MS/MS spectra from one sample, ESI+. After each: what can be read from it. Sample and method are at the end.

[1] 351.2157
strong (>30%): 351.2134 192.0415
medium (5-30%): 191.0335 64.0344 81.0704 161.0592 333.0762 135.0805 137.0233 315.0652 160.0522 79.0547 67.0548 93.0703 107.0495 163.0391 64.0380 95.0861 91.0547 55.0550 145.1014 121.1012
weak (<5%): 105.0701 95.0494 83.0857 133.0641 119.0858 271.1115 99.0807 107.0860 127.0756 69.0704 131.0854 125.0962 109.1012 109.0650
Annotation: Small ions: 145.1014 C11H13+, 131.0854 C10H11+, 119.0858 C9H11+, 109.1012 C8H13+, 107.0860 C8H11+, 105.0701 C8H9+, 95.0861 C7H11+, 93.0703 C7H9+, 91.0547 C7H7+, 83.0857 C6H11+, 81.0704 C6H9+, 79.0547 C6H7+, 69.0704 C5H9+, 67.0548 C5H7+, 55.0550 C4H7+. No formula scored well. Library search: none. Retention time: 189 s.

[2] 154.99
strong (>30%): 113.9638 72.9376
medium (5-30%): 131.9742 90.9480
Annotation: Reads as inorganic or metal-containing ion. Retention time: 188 s.

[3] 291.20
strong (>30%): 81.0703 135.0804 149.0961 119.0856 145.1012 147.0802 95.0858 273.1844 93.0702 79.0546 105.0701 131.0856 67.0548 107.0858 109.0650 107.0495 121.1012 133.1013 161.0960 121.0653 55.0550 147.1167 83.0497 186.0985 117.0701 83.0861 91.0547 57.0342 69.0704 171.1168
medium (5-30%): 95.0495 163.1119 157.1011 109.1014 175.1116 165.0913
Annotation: Small ions: 91.0547 C7H7+, 83.0861 C6H11+, 83.0497 C5H7O+, 81.0703 C6H9+, 79.0546 C6H7+, 69.0704 C5H9+, 67.0548 C5H7+, 57.0342 C3H5O+, 55.0550 C4H7+. No formula scored well. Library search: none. Retention time: 192 s.

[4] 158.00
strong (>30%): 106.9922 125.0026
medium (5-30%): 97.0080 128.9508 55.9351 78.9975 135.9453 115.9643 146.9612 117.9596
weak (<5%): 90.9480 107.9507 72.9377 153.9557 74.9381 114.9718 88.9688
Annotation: Reads as inorganic or metal-containing ion. Retention time: 187 s.

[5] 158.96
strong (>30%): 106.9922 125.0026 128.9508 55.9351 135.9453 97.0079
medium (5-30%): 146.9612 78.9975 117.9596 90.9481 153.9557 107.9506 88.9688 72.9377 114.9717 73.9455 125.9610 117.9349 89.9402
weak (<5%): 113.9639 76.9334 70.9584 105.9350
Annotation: Reads as inorganic or metal-containing ion. Retention time: 191 s.

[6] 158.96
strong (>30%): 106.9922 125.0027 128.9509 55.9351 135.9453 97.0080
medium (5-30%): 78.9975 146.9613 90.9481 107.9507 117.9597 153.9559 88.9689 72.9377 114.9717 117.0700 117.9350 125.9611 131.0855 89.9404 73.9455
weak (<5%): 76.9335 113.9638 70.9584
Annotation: Reads as inorganic or metal-containing ion. Retention time: 187 s.

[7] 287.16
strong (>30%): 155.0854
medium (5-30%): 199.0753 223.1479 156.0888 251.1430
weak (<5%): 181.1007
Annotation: No formula scored well. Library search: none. Retention time: 192 s.

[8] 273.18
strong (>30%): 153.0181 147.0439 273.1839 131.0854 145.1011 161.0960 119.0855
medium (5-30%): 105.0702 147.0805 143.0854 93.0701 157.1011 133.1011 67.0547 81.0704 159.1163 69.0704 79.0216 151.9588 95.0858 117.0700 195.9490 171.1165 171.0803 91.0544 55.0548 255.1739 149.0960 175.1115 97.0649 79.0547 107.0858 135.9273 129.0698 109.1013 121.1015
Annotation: Small ions: 109.1013 C8H13+, 107.0858 C8H11+, 95.0858 C7H11+, 93.0701 C7H9+, 81.0704 C6H9+, 79.0547 C6H7+, 69.0704 C5H9+, 67.0547 C5H7+, 55.0548 C4H7+. No formula scored well. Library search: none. Retention time: 189 s.

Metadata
Sample origin: Euphorbiaceae
Acquired on: Q-Exactive Plus
Preparation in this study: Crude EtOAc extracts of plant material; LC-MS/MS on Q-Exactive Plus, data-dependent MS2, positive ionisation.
Setting: New Caledonia
Method: Q-Exactive Plus, ddMS2, positive mode
Material: plant crude extract
Extract: ethyl acetate
Project: New Caledonian Euphorbiaceae part2
